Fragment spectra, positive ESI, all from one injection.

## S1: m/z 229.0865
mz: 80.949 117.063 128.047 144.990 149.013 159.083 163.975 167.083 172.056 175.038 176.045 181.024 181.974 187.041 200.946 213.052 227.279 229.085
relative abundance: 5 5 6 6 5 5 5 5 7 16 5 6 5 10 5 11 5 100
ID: Tentative composition C14H13O3+. RT 9.6 min.

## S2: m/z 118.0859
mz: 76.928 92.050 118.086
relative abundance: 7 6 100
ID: The ion is C5H12NO2+. This scan alone may not settle the call. RT 9.2 min.

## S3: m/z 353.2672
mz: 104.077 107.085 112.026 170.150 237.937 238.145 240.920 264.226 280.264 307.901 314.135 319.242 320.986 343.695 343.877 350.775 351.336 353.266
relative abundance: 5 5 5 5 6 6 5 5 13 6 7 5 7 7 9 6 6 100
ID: The ion is C19H38NaO4+. Another ion of the same compound would help confirm this. RT 9.4 min.

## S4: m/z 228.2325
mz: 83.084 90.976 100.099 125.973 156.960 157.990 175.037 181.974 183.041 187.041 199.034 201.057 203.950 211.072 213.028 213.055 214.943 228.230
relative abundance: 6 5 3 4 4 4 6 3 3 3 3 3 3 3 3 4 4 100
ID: Tentative composition C14H30NO+. RT 9.5 min.

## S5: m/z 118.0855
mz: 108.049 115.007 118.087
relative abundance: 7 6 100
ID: Tentative composition C5H12NO2+. This scan alone may not settle the call. RT 9.1 min.

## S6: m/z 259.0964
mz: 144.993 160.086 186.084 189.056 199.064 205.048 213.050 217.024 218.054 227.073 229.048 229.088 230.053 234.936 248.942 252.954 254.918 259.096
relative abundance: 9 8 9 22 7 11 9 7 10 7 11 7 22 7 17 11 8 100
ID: Tentative composition C15H15O4+. RT 9.2 min.

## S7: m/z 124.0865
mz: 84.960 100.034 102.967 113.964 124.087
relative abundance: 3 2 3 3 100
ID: Tentative composition C6H10N3+. RT 9.6 min.

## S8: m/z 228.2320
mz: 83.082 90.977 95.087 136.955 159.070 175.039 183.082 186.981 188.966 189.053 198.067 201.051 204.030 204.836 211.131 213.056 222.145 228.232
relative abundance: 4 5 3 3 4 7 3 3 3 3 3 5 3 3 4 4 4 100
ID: Tentative composition C14H30NO+. This scan alone may not settle the call. RT 9.4 min.

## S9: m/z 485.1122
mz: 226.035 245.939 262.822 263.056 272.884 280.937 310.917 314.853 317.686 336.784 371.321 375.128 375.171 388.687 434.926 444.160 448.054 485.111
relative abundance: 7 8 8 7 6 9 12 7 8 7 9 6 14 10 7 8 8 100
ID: Tentative composition C23H21F3N2NaO3S+. Another ion of the same compound would help confirm this. RT 9.1 min.

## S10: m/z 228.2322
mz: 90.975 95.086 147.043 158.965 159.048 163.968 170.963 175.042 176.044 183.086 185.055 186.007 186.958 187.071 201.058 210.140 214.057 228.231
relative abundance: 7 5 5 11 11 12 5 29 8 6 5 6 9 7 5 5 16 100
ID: Tentative composition C14H30NO+. This scan alone may not settle the call. RT 9.4 min.

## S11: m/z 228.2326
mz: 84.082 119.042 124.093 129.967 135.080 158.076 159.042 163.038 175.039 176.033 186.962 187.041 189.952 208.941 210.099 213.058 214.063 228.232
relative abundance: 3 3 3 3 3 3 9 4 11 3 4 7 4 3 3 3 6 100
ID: Tentative composition C14H30NO+. This scan alone may not settle the call. RT 9.4 min.

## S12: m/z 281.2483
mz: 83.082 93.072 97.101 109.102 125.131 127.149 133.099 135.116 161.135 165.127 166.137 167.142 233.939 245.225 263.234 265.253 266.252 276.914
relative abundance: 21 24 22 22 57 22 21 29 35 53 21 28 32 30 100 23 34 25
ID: The ion is C18H33O2+. Much of the strong signal is not assigned to this ion. RT 9.6 min.

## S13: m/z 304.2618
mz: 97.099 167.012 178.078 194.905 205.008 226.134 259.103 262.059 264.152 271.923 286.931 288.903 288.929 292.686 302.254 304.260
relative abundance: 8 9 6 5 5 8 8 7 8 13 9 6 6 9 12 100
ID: The ion is C18H35NNaO+. Another ion of the same compound would help confirm this. RT 9.4 min.

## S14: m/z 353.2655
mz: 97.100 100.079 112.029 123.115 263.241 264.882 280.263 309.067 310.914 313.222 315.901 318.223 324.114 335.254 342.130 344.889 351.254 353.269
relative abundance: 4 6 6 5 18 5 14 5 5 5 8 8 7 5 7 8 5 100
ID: The ion is C19H38NaO4+. Another ion of the same compound would help confirm this. RT 9.3 min.

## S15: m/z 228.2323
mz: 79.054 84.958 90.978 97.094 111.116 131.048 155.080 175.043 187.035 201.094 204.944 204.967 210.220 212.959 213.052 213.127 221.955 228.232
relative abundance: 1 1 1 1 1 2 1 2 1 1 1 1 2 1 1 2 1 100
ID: Tentative composition C14H30NO+. RT 9.5 min.

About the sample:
Organism: Citrus sinensis
Acquired on: maXis 4G
Preparation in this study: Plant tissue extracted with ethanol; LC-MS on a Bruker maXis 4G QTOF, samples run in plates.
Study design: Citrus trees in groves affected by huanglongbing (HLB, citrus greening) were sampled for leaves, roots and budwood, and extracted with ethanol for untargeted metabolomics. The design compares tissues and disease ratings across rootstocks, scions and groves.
Genotype: rootstock: Sour Orange
Strain: Parson Brown
Health: Unclassified
Hlb disease rating: 0.5
Material: Budwood
Study: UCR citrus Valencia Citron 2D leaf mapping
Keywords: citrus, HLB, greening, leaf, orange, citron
